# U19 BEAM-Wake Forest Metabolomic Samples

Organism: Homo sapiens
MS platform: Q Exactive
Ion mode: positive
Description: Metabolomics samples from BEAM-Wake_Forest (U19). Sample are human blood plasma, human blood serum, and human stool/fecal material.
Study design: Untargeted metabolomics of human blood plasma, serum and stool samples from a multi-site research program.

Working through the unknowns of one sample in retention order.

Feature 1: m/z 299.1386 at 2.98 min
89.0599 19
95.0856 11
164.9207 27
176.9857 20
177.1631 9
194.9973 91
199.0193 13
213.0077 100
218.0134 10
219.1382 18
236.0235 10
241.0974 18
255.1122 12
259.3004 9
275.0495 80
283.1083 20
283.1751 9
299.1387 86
Best ion formula, uncertain: C17H19N2O3+. This scan alone may not settle the call. Much of the strong signal is not assigned to this ion.

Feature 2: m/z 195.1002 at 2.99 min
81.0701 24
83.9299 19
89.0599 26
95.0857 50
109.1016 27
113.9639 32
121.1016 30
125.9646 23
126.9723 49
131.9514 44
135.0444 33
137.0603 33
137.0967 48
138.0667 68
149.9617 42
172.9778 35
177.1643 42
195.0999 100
Small ions: 138.0667 C6H8N3O+, 137.0603 C8H9O2+, 121.1016 C9H13+, 109.1016 C8H13+, 95.0857 C7H11+, 89.0599 C4H9O2+, 81.0701 C6H9+. Commonly read as 89.0599 (polyethylene glycol unit), though other structures fit.

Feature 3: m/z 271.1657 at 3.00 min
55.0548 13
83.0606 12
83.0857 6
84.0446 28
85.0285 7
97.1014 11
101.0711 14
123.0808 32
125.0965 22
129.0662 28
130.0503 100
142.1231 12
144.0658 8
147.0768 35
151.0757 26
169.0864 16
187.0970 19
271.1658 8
Tentatively the lipid FA 8:1 amide of glutamine (C13H22N2O4, [M+H]+).
Annotated peaks: 55.0548: C4H7+ | 83.0606: C4H7N2+ | 83.0857: C6H11+ | 84.0446: C4H6NO+ | 85.0285: C4H5O2+ | 97.1014: C7H13+ | 101.0711: C4H9N2O+ | 123.0808: C8H11O+ | 125.0965: C8H13O+ | 129.0662: C5H9N2O2+ | 130.0503: C5H8NO3+ | 142.1231: C8H16NO+ | 144.0658: C6H10NO3+ | 147.0768: C5H11N2O3+ | 151.0757: C9H11O2+ | 169.0864: C9H13O3+ | 187.0970: C9H15O4+ loss of C4H8N2 | 271.1658: C13H23N2O4+ precursor

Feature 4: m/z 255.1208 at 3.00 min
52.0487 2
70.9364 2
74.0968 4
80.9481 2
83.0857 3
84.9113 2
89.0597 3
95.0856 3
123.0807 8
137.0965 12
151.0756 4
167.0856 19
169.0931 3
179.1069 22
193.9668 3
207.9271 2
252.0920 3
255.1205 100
Likely formula C11H20O5 ([M+Na]+, ion C11H20NaO5+). This ion alone may not settle the call.
Annotated peaks: 83.0857: C6H11+ | 89.0597: C4H9O2+ | 95.0856: C7H11+ | 123.0807: C8H11O+ | 137.0965: C9H13O+ | 151.0756: C9H11O2+ | 179.1069: C11H15O2+ loss of H5NaO3 | 255.1205: C11H20NaO5+ precursor

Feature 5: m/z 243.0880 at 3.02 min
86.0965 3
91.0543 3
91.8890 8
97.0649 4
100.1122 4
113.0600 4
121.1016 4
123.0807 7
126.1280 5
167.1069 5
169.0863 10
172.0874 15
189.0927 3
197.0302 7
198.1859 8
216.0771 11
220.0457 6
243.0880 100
Tentatively lumichrome, Cc1cc2nc3[nH]c(=O)[nH]c(=O)c3nc2cc1C (C12H10N4O2, [M+H]+).

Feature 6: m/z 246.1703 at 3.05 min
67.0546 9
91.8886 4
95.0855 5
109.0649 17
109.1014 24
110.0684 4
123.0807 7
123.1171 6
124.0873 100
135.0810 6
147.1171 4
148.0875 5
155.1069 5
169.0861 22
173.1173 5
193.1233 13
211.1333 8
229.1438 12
Likely formula C12H20O4 ([M+NH4]+, ion C12H24NO4+).

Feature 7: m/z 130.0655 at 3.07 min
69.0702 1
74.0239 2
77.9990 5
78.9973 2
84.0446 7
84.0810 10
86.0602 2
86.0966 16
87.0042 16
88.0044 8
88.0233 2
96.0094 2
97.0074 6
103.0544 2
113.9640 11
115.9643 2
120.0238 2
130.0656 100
Best ion formula, uncertain: C9H8N+. This spectrum alone may not be enough to confirm it.

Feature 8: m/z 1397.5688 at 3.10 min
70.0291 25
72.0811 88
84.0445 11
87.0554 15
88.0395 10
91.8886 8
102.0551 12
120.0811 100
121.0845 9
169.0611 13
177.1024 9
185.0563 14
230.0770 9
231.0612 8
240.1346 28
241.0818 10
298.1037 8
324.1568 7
Small ions: 169.0611 C7H9N2O3+, 120.0811 C8H10N+, 102.0551 C4H8NO2+, 88.0395 C3H6NO2+, 87.0554 C3H7N2O+, 84.0445 C4H6NO+, 72.0811 C4H10N+, 70.0291 C3H4NO+. Commonly read as 120.0811 (phenylalanine immonium), though other structures fit.
